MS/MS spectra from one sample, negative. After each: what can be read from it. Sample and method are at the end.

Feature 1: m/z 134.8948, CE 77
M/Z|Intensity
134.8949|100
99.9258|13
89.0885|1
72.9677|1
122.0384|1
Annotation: Likely inorganic or metal-containing ion. tR 13.5 min.

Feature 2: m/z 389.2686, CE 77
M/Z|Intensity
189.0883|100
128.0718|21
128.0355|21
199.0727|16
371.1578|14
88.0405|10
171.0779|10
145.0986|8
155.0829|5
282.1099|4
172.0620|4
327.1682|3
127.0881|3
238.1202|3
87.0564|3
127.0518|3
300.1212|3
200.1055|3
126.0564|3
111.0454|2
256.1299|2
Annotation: Unassigned. The spectrum may be mixed. tR 14.0 min.

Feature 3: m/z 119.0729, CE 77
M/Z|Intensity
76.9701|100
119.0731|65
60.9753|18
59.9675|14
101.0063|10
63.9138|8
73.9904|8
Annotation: Likely inorganic or metal-containing ion. The spectrum may be mixed. tR 9.7 min.

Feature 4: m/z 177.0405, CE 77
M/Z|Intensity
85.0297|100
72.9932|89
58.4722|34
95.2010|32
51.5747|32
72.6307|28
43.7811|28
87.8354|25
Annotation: The ion is C6H9O6-. This scan alone may not settle the call. tR 11.5 min.
Peak formulas, by exact mass: m/z 72.9932 C2HO3-; m/z 85.0297 C4H5O2-

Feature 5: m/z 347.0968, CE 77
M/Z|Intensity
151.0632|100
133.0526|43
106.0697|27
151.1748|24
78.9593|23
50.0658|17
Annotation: Tentative formulas, best first: C19H15N4OS- 0.09. tR 11.5 min.

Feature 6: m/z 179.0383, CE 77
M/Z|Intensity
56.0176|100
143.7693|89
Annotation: Tentative composition C6H11O4S-. This ion alone may not settle the call. Much of the strong signal is not assigned to this ion. The spectrum may be mixed. tR 7.1 min.

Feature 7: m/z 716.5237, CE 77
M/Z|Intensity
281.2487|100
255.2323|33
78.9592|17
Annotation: Ion C39H75NO8P-, likely [M-H]- of C39H76NO8P; structure open. Class: Glycerophospholipids. tR 4.0 min.
Peak formulas, by exact mass: m/z 78.9592 O3P-; m/z 255.2323 C16H31O2-; m/z 281.2487 C18H33O2-

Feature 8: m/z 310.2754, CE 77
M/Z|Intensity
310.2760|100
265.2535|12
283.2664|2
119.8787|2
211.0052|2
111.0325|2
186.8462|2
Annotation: Tentative composition C19H36NO2-. tR 0.7 min.
Peak formulas, by exact mass: m/z 265.2535 C18H33O-; m/z 310.2760 C19H36NO2- (precursor)

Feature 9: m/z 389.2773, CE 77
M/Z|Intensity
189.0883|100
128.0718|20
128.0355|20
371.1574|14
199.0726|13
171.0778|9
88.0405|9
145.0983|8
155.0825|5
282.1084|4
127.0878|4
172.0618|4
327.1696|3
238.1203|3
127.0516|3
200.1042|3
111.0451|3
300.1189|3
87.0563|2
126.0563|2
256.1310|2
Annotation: Tentative formulas, best first: C18H37N4O5- 0.56. If right, neutral C18H38N4O5, [M-H]-. Under C18H37N4O5-: assigned ions: 199.0726 C8H11N2O4-, 189.0883 C7H13N2O4-, 172.0618 C7H10NO4-, 171.0778 C7H11N2O3-, 155.0825 C7H11N2O2-, 145.0983 C6H13N2O2-, 128.0718 C6H10NO2-, 128.0355 C5H6NO3-, 127.0878 C6H11N2O-, 88.0405 C3H6NO2-. The spectrum may be mixed. tR 14.0 min.

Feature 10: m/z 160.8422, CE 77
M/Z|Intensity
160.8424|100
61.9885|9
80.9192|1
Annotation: Likely inorganic or metal-containing ion. tR 7.4 min.

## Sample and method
Organism: Escherichia coli
MS platform: Thermo Orbitrap Exploris 240
Preparation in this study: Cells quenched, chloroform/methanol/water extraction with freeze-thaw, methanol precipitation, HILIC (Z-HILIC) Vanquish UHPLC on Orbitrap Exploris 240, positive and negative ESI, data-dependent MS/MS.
Material: bacterial cell pellet
Strain: clinical isolate
Time: 2 h
Dose: 4x MIC
Dataset: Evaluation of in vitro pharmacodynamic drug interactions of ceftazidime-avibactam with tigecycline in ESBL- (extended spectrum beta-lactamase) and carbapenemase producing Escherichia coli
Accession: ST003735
